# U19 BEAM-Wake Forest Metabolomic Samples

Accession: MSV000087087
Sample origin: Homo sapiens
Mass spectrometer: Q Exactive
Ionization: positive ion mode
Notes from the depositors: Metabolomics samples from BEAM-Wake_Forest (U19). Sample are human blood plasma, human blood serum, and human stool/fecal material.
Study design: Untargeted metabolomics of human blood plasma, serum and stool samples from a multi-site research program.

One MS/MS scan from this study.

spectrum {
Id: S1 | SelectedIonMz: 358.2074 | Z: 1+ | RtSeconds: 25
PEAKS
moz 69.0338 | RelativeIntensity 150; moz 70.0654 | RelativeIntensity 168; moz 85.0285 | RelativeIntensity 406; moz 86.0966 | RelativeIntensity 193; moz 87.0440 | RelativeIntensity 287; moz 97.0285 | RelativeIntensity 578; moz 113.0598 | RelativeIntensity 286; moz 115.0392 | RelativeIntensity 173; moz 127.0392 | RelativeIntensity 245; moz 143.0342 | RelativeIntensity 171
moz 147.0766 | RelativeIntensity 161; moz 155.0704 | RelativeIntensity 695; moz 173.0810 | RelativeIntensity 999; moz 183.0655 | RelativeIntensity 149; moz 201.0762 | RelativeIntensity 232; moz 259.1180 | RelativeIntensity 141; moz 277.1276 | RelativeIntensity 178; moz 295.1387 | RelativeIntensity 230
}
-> Formula candidates: C14H32NO9+ 0.51. Under C14H32NO9+: assigned ions: 295.1387 C12H23O8+, 277.1276 C12H21O7+, 259.1180 C12H19O6+, 183.0655 C9H11O4+, 173.0810 C8H13O4+, 155.0704 C8H11O3+, 143.0342 C6H7O4+, 127.0392 C6H7O3+, 115.0392 C5H7O3+, 113.0598 C6H9O2+, 97.0285 C5H5O2+, 87.0440 C4H7O2+, 85.0285 C4H5O2+, 69.0338 C4H5O+.
